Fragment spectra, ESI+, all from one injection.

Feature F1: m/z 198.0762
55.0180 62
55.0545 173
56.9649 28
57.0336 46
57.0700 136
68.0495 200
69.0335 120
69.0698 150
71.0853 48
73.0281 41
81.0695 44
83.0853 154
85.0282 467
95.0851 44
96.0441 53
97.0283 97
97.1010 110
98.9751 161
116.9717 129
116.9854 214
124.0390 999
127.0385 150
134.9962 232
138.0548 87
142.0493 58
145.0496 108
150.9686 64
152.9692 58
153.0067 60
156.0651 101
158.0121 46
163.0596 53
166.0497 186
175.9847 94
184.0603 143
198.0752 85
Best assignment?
Formula candidates: C9H12NO4+, score 0.50. Neutral losses: CH4O to 166.0497, C2H2O to 156.0651, C5H7NO3 to 69.0335. Fragments with one fitting formula: 156.0651 C7H10NO3+, 145.0496 C6H9O4+, 142.0493 C6H8NO3+, 138.0548 C7H8NO2+, 127.0385 C6H7O3+, 124.0390 C6H6NO2+, 97.0283 C5H5O2+, 96.0441 C5H6NO+, 85.0282 C4H5O2+, 83.0853 C6H11+, 69.0698 C5H9+, 69.0335 C4H5O+, 68.0495 C4H6N+, 57.0700 C4H9+, 55.0545 C4H7+, 55.0180 C3H3O+. CE 27.5.

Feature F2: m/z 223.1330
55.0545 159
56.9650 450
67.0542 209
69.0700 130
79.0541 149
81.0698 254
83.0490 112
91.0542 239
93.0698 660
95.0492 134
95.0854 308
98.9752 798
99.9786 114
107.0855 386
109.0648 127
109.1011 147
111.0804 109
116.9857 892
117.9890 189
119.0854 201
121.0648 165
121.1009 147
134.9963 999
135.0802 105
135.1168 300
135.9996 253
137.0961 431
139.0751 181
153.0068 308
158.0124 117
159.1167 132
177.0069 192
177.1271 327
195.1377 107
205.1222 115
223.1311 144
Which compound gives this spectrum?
Best ion formula, uncertain: C13H19O3+. (p = 0.86). CE 27.5.
Assigned peaks: 55.0545 = C4H7+; 67.0542 = C5H7+; 69.0700 = C5H9+; 79.0541 = C6H7+; 81.0698 = C6H9+; 83.0490 = C5H7O+; 91.0542 = C7H7+; 93.0698 = C7H9+; 95.0492 = C6H7O+; 95.0854 = C7H11+; 107.0855 = C8H11+; 109.0648 = C7H9O+; 109.1011 = C8H13+; 111.0804 = C7H11O+; 119.0854 = C9H11+; 121.0648 = C8H9O+; 121.1009 = C9H13+; 135.0802 = C9H11O+ loss of C4H8O2; 135.1168 = C10H15+ loss of C3H4O3; 137.0961 = C9H13O+ loss of C4H6O2; 139.0751 = C8H11O2+ loss of C5H8O; 159.1167 = C12H15+ loss of CH2O2 + H2O; 177.1271 = C12H17O+ loss of CH2O2; 195.1377 = C12H19O2+ loss of CO; 205.1222 = C13H17O2+ loss of H2O; 223.1311 = C13H19O3+ (precursor)

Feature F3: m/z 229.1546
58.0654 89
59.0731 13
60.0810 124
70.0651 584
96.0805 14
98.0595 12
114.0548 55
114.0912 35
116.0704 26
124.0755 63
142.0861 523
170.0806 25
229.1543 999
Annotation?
Likely Tmap, CC(C(=O)N1CCCC1C(=O)[O-])[N+](C)(C)C (C11H21N2O3, [M]+). (p = 0.70). CE 27.5.
Ranked candidates for C11H20N2O3 [M]+: Tmap, CC(C(=O)N1CCCC1C(=O)[O-])[N+](C)(C)C, p=0.70; other, p=0.30
Assigned peaks: 58.0654 = C3H8N+; 60.0810 = C3H10N+ protonated trimethylamine; 70.0651 = C4H8N+ pyrrolinium (proline/pyrrolidine immonium); 114.0548 = C5H8NO2+; 114.0912 = C6H12NO+; 116.0704 = C5H10NO2+; 124.0755 = C7H10NO+; 142.0861 = C7H12NO2+ loss of C4H9NO; 170.0806 = C8H12NO3+ loss of C3H9N; 229.1543 = C11H21N2O3+ (precursor)

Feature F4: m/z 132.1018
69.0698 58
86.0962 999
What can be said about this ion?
Tentatively Isoleucine, CCC(C)C(N)C(=O)O or a related isomer (C6H13NO2, [M+H]+). Likely class: Carboxylic acids and derivatives. (p = 0.53). CE 27.5.
Ranked candidates for C6H13NO2 [M+H]+: Isoleucine, CCC(C)C(N)C(=O)O, p=0.53; Leucine, CC(C)CC(N)C(=O)O, p=0.09; Norleucine, CCCCC(N)C(=O)O, p=0.03; other, p=0.35
Assigned peaks: 69.0698 = C5H9+ loss of CH5NO2; 86.0962 = C5H12N+ loss of CH2O2

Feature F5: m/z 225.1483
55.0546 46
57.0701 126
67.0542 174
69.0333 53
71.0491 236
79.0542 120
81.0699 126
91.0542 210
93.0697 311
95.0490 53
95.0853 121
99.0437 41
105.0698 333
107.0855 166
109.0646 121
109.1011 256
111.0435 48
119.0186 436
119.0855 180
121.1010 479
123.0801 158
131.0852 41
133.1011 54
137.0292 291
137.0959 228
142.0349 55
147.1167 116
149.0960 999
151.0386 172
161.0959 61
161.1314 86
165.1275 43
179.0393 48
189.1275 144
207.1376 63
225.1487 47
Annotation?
Likely formula C13H20O3 ([M+H]+, ion C13H21O3+). (p = 0.87). CE 27.5.
Assigned peaks: 55.0546 = C4H7+; 57.0701 = C4H9+; 67.0542 = C5H7+; 69.0333 = C4H5O+; 71.0491 = C4H7O+; 79.0542 = C6H7+; 81.0699 = C6H9+; 91.0542 = C7H7+; 93.0697 = C7H9+; 95.0490 = C6H7O+; 95.0853 = C7H11+; 99.0437 = C5H7O2+; 105.0698 = C8H9+; 107.0855 = C8H11+; 109.0646 = C7H9O+; 109.1011 = C8H13+; 111.0435 = C6H7O2+; 119.0855 = C9H11+; 121.1010 = C9H13+; 123.0801 = C8H11O+; 131.0852 = C10H11+ loss of C3H10O3; 133.1011 = C10H13+ loss of C3H8O3; 137.0959 = C9H13O+ loss of C4H8O2; 147.1167 = C11H15+ loss of C2H6O3; 149.0960 = C10H13O+ loss of C3H8O2; 161.0959 = C11H13O+ loss of C2H8O2; 161.1314 = C12H17+ loss of CH2O2 + H2O; 165.1275 = C11H17O+ loss of C2H4O2; 189.1275 = C13H17O+ loss of 2 H2O; 207.1376 = C13H19O2+ loss of H2O; 225.1487 = C13H21O3+ (precursor)

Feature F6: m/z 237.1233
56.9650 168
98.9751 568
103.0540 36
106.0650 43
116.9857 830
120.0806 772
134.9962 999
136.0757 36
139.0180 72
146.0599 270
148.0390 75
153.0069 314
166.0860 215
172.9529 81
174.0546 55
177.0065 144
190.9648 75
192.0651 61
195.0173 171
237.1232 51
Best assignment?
Best ion formula, uncertain: C12H17N2O3+. CE 27.5.

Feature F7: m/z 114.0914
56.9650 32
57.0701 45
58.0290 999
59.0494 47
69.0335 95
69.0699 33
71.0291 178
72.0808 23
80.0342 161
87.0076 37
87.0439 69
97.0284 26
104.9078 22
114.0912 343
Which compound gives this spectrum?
Likely formula C6H11NO ([M+H]+, ion C6H12NO+). (p = 0.75). CE 27.5.
Assigned peaks: 57.0701 = C4H9+ loss of C2H3NO; 58.0290 = C2H4NO+ loss of C4H8; 59.0494 = C3H7O+ loss of C3H5N; 69.0335 = C4H5O+ loss of C2H7N; 114.0912 = C6H12NO+ (precursor)

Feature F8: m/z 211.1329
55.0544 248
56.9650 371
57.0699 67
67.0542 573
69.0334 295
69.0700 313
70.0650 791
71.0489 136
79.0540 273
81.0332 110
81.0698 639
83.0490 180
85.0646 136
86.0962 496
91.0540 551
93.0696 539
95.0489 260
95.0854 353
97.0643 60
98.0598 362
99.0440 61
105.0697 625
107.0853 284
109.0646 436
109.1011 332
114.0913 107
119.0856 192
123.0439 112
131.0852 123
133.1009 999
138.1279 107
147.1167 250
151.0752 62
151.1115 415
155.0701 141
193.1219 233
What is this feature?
Neutral losses: H2O to 193.1219, C4H8 to 155.0701, C2H4O2 to 151.1115, CH2O2 + H2O to 147.1167. Fragments with one fitting formula: 155.0701 C8H11O3+, 151.1115 C10H15O+, 151.0752 C9H11O2+, 147.1167 C11H15+, 138.1279 C9H16N+, 133.1009 C10H13+, 123.0439 C7H7O2+, 119.0856 C9H11+, 109.1011 C8H13+, 109.0646 C7H9O+, 107.0853 C8H11+, 105.0697 C8H9+, 99.0440 C5H7O2+, 97.0643 C6H9O+, 95.0854 C7H11+, 95.0489 C6H7O+, 93.0696 C7H9+, 91.0540 C7H7+, 86.0962 C5H12N+, 85.0646 C5H9O+, 83.0490 C5H7O+, 81.0698 C6H9+, 81.0332 C5H5O+, 79.0540 C6H7+, 71.0489 C4H7O+, 69.0700 C5H9+, 69.0334 C4H5O+, 67.0542 C5H7+, 57.0699 C4H9+, 55.0544 C4H7+. Often a marker: 91.0540 (benzyl or tropylium), 86.0962 (leucine or isoleucine immonium); isomers are possible. CE 27.5.

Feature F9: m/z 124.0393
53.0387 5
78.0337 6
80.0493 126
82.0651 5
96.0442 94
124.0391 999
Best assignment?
Likely nicotinic acid, O=C(O)c1cccnc1 (C6H5NO2, [M+H]+). (p = 0.74). CE 27.5.
Ranked candidates for C6H5NO2 [M+H]+: nicotinic acid, O=C(O)c1cccnc1, p=0.74; Isonicotinic acid, O=C(O)c1ccncc1, p=0.07; 1,4-dihydrofuro[3,4-b]pyrrol-6-one, O=C1OCc2cc[nH]c21, p=0.03; other, p=0.16
Assigned peaks: 78.0337 = C5H4N+ loss of CH2O2; 80.0493 = C5H6N+ loss of CO2; 96.0442 = C5H6NO+ loss of CO; 124.0391 = C6H6NO2+ (precursor)

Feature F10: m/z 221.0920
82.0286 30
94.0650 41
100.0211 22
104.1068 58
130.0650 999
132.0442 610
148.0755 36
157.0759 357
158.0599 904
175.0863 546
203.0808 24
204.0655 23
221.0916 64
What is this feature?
Tentatively Oxindolylalanine, NC(CC1C(=O)Nc2ccccc21)C(=O)O (C11H12N2O3, [M+H]+). (p = 0.57). CE 27.5.
Ranked candidates for C11H12N2O3 [M+H]+: Oxindolylalanine, NC(CC1C(=O)Nc2ccccc21)C(=O)O, p=0.57; O=C(O)C1CC2c3ccccc3NOC2N1, p=0.06; O=C(O)C1CC2(O)c3ccccc3NC2N1, p=0.05; other, p=0.32
Assigned peaks: 94.0650 = C6H8N+; 130.0650 = C9H8N+ loss of C2H5NO3; 132.0442 = C8H6NO+ loss of C3H7NO2; 157.0759 = C10H9N2+ loss of CH2O2 + H2O; 158.0599 = C10H8NO+ loss of CH5NO2; 175.0863 = C10H11N2O+ loss of CH2O2; 221.0916 = C11H13N2O3+ (precursor)

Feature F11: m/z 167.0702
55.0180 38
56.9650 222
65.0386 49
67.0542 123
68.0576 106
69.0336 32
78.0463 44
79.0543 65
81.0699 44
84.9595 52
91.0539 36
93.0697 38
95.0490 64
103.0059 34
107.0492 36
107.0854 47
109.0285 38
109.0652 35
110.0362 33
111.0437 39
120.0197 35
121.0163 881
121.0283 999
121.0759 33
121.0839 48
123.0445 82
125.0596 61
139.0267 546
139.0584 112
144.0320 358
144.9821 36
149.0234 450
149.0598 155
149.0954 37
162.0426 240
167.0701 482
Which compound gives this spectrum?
Likely formula C9H10O3 ([M+H]+, ion C9H11O3+). Much of the strong signal is not assigned to this ion. CE 27.5.

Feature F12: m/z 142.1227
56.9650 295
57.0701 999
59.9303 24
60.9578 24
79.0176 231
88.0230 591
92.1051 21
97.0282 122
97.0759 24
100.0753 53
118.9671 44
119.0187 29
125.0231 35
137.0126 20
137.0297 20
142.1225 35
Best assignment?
Ion formula C8H16NO+; adduct and structure open. Much of the strong signal is not assigned to this ion. CE 27.5.

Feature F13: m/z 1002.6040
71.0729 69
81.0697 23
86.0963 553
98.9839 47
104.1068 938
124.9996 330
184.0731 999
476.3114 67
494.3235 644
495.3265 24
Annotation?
Fragments with one fitting formula: 104.1068 C5H14NO+, 86.0963 C5H12N+. Often a marker: 104.1068 (choline); isomers are possible. CE 27.5.

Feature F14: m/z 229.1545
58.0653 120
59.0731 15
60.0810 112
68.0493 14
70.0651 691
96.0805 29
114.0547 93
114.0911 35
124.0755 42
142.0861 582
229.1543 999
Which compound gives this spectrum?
Tentatively Tmap, CC(C(=O)N1CCCC1C(=O)[O-])[N+](C)(C)C (C11H21N2O3, [M]+). Likely class: Carboxylic acids and derivatives. (p = 0.70). CE 27.5.
Ranked candidates for C11H20N2O3 [M]+: Tmap, CC(C(=O)N1CCCC1C(=O)[O-])[N+](C)(C)C, p=0.70; other, p=0.30
Assigned peaks: 58.0653 = C3H8N+; 60.0810 = C3H10N+; 70.0651 = C4H8N+; 96.0805 = C6H10N+; 114.0547 = C5H8NO2+; 114.0911 = C6H12NO+; 124.0755 = C7H10NO+; 142.0861 = C7H12NO2+ loss of C4H9NO; 229.1543 = C11H21N2O3+ (precursor)

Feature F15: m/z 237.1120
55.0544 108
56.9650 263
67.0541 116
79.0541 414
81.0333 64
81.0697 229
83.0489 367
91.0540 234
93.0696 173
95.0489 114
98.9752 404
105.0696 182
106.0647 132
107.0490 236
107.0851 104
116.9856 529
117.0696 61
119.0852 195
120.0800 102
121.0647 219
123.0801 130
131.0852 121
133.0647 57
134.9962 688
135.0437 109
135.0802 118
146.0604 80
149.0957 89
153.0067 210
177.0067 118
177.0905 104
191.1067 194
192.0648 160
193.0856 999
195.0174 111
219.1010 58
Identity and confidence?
Neutral losses: CH2O2 to 191.1067, C2H4O2 to 177.0905, C5H8O4 to 105.0696, C6H10O4 to 91.0540. Fragments with one fitting formula: 149.0957 C10H13O+, 135.0802 C9H11O+, 131.0852 C10H11+, 123.0801 C8H11O+, 121.0647 C8H9O+, 120.0800 C8H10N+, 119.0852 C9H11+, 117.0696 C9H9+, 107.0851 C8H11+, 107.0490 C7H7O+, 106.0647 C7H8N+, 105.0696 C8H9+, 95.0489 C6H7O+, 93.0696 C7H9+, 91.0540 C7H7+, 83.0489 C5H7O+, 81.0697 C6H9+, 81.0333 C5H5O+, 79.0541 C6H7+, 67.0541 C5H7+, 55.0544 C4H7+. Often a marker: 91.0540 (benzyl or tropylium); isomers are possible. CE 27.5.

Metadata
Organism listed for the study: Triticum aestivum
Acquired on: Q Exactive
Project: Reference metabolome of Triticum aestivum, several tissues, redundant spectra removed
